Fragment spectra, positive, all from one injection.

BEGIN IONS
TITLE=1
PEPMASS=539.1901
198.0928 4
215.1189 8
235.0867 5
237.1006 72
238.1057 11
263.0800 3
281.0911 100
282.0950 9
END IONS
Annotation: Candidate ion formulas, none certain: C24H31N2O12+ 0.15. Eluted at 124 s.

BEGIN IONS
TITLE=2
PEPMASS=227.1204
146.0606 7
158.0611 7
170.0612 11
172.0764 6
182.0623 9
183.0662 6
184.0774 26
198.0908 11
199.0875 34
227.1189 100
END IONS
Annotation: Neutral losses: C2H7N to 182.0623. Eluted at 194 s.

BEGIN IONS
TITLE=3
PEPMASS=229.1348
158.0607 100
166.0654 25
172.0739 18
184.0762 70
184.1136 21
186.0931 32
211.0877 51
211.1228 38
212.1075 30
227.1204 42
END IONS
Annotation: Neutral losses: NH3 to 212.1075, CH3NO to 184.1136, C2H7N to 184.0762. Eluted at 174 s.

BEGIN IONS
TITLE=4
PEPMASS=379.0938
144.0449 25 C9H6NO+
145.0482 3
162.0559 37 C9H8NO2+
163.0596 4
172.0403 13 C10H6NO2+
190.0507 100 C10H8NO3+
191.0539 10
END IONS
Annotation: Likely Kynurenic acid, O=C(O)c1cc(=O)c2ccccc2[nH]1 (C10H7NO3, [2M+H]+). Another ion of the same compound would help confirm this. Estimated probability 0.70. Eluted at 86 s.

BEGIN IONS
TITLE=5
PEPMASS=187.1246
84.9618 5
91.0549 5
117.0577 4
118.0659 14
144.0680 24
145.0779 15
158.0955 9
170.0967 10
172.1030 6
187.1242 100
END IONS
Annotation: Best ion formula, uncertain: C12H15N2+. The call may need more than this one scan. Eluted at 66 s.

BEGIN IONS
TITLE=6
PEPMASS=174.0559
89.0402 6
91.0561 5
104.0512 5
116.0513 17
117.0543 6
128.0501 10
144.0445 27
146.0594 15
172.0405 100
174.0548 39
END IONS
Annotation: Ion C10H8NO2+, likely [M+H]+ of C10H7NO2; structure open. Eluted at 138 s.

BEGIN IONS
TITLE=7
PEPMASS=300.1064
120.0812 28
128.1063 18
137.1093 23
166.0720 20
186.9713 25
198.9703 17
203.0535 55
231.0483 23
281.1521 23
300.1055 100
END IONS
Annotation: Best ion formula, uncertain: C11H19NNaO7+. Another ion of the same compound would help confirm this. Eluted at 24 s.

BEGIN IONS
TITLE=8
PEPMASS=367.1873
70.0663 21 C4H8N+
118.0666 22 C8H8N+
120.0453 9 C7H6NO+
132.0813 24 C9H10N+
136.0766 100 C8H10NO+
146.0610 23 C9H8NO+
160.0768 23 C10H10NO+
214.0880 16
262.1102 13 C14H16NO4+
298.1295 12 C14H20NO6+
END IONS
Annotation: Ion C18H27N2O6+, likely [M+H]+ of C18H26N2O6; structure open. This scan alone may not settle the call. Estimated probability 0.84. Eluted at 51 s.

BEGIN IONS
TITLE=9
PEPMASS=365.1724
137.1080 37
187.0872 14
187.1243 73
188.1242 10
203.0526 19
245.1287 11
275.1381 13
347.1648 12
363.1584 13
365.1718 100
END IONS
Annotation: Candidate ion formulas, none certain: C18H25N2O6+ 0.69. If right, neutral C18H24N2O6, [M+H]+. If C18H25N2O6+: peaks explained: 347.1648 C18H23N2O5+, 245.1287 C14H17N2O2+, 187.1243 C12H15N2+, 187.0872 C11H11N2O+, 137.1080 C8H13N2+. Eluted at 36 s.

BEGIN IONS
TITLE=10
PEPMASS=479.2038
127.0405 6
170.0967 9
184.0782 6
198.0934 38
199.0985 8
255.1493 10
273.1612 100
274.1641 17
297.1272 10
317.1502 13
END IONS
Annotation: Neutral losses: C6H10O5 to 317.1502. Low-mass fragments fit 127.0405 C6H7O3+. Eluted at 166 s.

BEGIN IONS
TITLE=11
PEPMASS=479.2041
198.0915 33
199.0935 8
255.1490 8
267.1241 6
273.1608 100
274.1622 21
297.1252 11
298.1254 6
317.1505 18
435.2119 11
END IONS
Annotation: Candidate ion formulas, none certain: C23H31N2O9+ 0.22. Neutral losses: C6H10O5 to 317.1505. Eluted at 154 s.

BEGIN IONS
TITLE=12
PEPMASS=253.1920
114.0920 9 C6H12NO+
118.0666 9 C8H8N+
134.0974 37 C9H12N+
152.1089 16 C9H14NO+
160.1159 11
178.1232 73 C11H16NO+
179.1257 9
193.1349 14 C11H17N2O+
251.1767 100
253.1883 8
END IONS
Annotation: Best ion formula, uncertain: C14H25N2O2+. Estimated probability 0.61. Eluted at 54 s.

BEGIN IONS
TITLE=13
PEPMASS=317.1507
158.0609 9 C10H8NO+
170.0974 22 C12H12N+
172.0770 5 C11H10NO+
180.0817 5 C13H10N+
183.0689 12 C12H9NO+•
198.0923 100 C13H12NO+
199.0956 13
200.1066 5
255.1501 5 C16H19N2O+
273.1606 10 C16H21N2O2+
END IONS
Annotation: Best ion formula, uncertain: C17H21N2O4+. Estimated probability 0.69. Eluted at 169 s.

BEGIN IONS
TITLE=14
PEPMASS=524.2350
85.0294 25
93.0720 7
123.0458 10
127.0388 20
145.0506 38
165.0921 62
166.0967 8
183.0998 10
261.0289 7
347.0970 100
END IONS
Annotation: Low-mass fragments fit 123.0458 C7H7O2+, 85.0294 C4H5O2+. Eluted at 172 s.

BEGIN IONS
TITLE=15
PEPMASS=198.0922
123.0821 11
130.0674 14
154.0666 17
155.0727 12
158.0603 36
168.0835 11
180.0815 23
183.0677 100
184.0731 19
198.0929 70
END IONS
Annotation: Composition C13H12NO+; not identified further. This scan alone may not settle the call. Eluted at 140 s.

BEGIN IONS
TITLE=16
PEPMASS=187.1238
91.0545 7 C7H7+
118.0665 10 C8H8N+
131.0610 4 C8H7N2+
144.0685 28 C9H8N2+•
145.0773 20 C9H9N2+
158.0897 7
159.0911 4
170.0978 18 C12H12N+
172.1016 6
187.1239 100 precursor
END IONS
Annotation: Ion C12H15N2+, likely [M+H]+ of C12H14N2; structure open. Estimated probability 0.82. Eluted at 68 s.

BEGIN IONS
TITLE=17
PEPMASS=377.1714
184.0761 26 C12H10NO+
198.0925 100 C13H12NO+
199.0964 19
215.1181 16 C13H15N2O+
227.1183 14 C14H15N2O+
293.1321 35 C18H17N2O2+
323.1405 15 C19H19N2O3+
341.1522 40 C19H21N2O4+
359.1610 21 C19H23N2O5+
377.1748 18 precursor
END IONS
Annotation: Best ion formula, uncertain: C19H25N2O6+. Estimated probability 0.50. Eluted at 143 s.

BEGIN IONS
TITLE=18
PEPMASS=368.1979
213.0681 3 C12H9N2O2+
239.0818 14 C14H11N2O2+
251.0831 15 C15H11N2O2+
252.0878 4
281.1293 15 C17H17N2O2+
282.1331 3
293.1288 25 C18H17N2O2+
294.1311 5
366.1813 3
368.1977 100 precursor
END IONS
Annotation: Best ion formula, uncertain: C21H26N3O3+. This scan alone may not settle the call. Estimated probability 0.76. Eluted at 210 s.

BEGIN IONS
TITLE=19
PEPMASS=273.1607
170.0598 20
170.0989 16
172.0765 14 C11H10NO+
183.0684 18 C12H9NO+•
184.0771 21 C12H10NO+
198.0915 100 C13H12NO+
199.0882 26 C12H11N2O+
227.1182 72 C14H15N2O+
228.1199 14
273.1607 15 precursor
END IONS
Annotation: Ion C16H21N2O2+, likely [M+H]+ of C16H20N2O2; structure open. Estimated probability 0.79. Eluted at 175 s.

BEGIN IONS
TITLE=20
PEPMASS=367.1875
118.0660 22 C8H8N+
132.0819 24 C9H10N+
136.0759 100 C8H10NO+
137.1082 26 C8H13N2+
146.0601 32 C9H8NO+
160.0766 24 C10H10NO+
178.0877 16 C10H12NO2+
214.0878 24
298.1288 19 C14H20NO6+
365.1720 36
END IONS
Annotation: Best ion formula, uncertain: C18H27N2O6+. This scan alone may not settle the call. Estimated probability 0.68. Eluted at 46 s.

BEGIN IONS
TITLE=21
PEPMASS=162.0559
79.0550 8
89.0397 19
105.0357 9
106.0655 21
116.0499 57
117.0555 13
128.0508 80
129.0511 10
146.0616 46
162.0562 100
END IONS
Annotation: Composition C9H8NO2+; not identified further. May be an in-source fragment. Eluted at 78 s.

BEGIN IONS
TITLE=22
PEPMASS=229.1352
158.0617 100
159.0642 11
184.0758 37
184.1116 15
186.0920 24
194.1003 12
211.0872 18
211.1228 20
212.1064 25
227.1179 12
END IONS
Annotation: Candidate ion formulas, none certain: C14H17N2O+ 0.92. If right, neutral C14H16N2O, [M+H]+. If C14H17N2O+: fragment formulas: 186.0920 C12H12NO+, 184.0758 C12H10NO+, 158.0617 C10H8NO+. Eluted at 173 s.

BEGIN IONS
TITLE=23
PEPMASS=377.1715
158.0621 9 C10H8NO+
184.0765 16 C12H10NO+
198.0920 100 C13H12NO+
199.0934 11
211.0839 15 C10H13NO4+•
213.1014 8
293.1288 25 C18H17N2O2+
341.1508 36 C19H21N2O4+
342.1540 8
359.1602 15 C19H23N2O5+
END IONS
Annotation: Best ion formula, uncertain: C19H25N2O6+. Estimated probability 0.50. Eluted at 140 s.

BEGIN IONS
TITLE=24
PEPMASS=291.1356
100.0763 48 C5H10NO+
120.0831 10
123.0816 4 C8H11O+
128.0715 100 C6H10NO2+
129.0757 8
160.0760 5 C10H10NO+
187.1262 4
213.1047 5 C13H13N2O+
289.1573 10
END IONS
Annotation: Best ion formula, uncertain: C15H19N2O4+. Estimated probability 0.73. Eluted at 70 s.

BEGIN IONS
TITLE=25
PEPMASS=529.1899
259.0782 5 C18H11O2+
347.0965 100 C12H20NaO10+
348.1006 14
367.1320 2
527.1752 3
529.1893 96 precursor
END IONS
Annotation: Ion C22H34NaO13+, likely [M+Na]+ of C22H34O13; structure open. Another ion of the same compound would help confirm this. Estimated probability 0.79. Eluted at 167 s.

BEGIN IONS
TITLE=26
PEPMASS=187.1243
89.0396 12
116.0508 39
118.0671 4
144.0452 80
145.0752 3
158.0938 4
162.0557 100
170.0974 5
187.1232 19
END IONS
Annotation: Best ion formula, uncertain: C12H15N2+. Some main peaks are unassigned, so the spectrum may be mixed. Eluted at 106 s.

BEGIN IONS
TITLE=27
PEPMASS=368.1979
109.1020 5 C8H13+
133.1019 7 C10H13+
151.1129 8 C10H15O+
239.0828 10 C14H11N2O2+
251.0849 13 C15H11N2O2+
281.1320 14 C17H17N2O2+
293.1300 12 C18H17N2O2+
350.1854 5
366.1828 25
368.1971 100 precursor
END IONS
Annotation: Best ion formula, uncertain: C21H26N3O3+. Estimated probability 0.80. Eluted at 204 s.

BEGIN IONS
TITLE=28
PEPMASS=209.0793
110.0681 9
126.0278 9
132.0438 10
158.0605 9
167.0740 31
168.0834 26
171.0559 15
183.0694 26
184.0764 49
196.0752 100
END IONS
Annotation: No confident match or formula. Eluted at 112 s.

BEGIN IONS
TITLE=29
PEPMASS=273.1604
146.0604 7 C9H8NO+
149.1323 7
170.0968 22 C12H12N+
171.1012 6
183.0708 13
184.0706 7
198.0917 100 C13H12NO+
199.0960 13
255.1473 7
273.1592 21 precursor
END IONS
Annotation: Best ion formula, uncertain: C16H21N2O2+. The call may need more than this one scan. Estimated probability 0.70. Eluted at 140 s.

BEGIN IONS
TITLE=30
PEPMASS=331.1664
198.0926 31 C13H12NO+
223.1240 46 C15H15N2+
224.1320 43 C15H16N2+•
225.1392 44 C15H17N2+
241.1351 33 C15H17N2O+
249.1380 31 C14H19NO3+•
253.1343 100 C16H17N2O+
283.1462 29 C17H19N2O2+
295.1453 27 C18H19N2O2+
313.1559 39 C18H21N2O3+
END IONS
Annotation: Ion C18H23N2O4+, likely [M+H]+ of C18H22N2O4; structure open. Estimated probability 0.82. Eluted at 189 s.

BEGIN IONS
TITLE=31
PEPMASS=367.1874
70.0668 18
118.0658 23 C8H8N+
120.0459 10 C7H6NO+
132.0816 27 C9H10N+
136.0766 100 C8H10NO+
146.0611 18 C9H8NO+
160.0765 21 C10H10NO+
214.0882 18
244.0978 9
298.1286 15 C14H20NO6+
END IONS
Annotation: Ion C18H27N2O6+, likely [M+H]+ of C18H26N2O6; structure open. This scan alone may not settle the call. Estimated probability 0.88. Eluted at 53 s.

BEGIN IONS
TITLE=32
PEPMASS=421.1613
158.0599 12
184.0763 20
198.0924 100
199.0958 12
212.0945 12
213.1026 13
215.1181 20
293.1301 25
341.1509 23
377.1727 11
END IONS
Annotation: Neutral losses: CO2 to 377.1727. Eluted at 159 s.

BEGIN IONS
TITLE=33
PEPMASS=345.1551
81.0344 11 C5H5O+
91.0564 13
93.0705 15 C7H9+
95.0861 80 C7H11+
97.0296 14 C5H5O2+
109.1018 45 C8H13+
119.0859 29 C9H11+
137.0968 100 C9H13O+
155.1084 19 C9H15O2+
165.0913 20 C10H13O2+
END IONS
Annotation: Ion C16H25O8+, likely [M+H]+ of C16H24O8; structure open. Estimated probability 0.71. Eluted at 225 s.

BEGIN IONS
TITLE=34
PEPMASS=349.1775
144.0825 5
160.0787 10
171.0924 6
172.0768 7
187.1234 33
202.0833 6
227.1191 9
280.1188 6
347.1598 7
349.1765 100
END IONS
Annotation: Neutral losses: C6H10O5 to 187.1234. Low-mass fragments fit 171.0924 C11H11N2+, 144.0825 C10H10N+. Eluted at 42 s.

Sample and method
Source given for the study: food metagenome
MS platform: maXis
Extract: ethanol
Material: food and beverage
Method: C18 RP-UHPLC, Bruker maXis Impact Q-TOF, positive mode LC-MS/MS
Study: Global Foodomics dataset 3500
Keywords: food
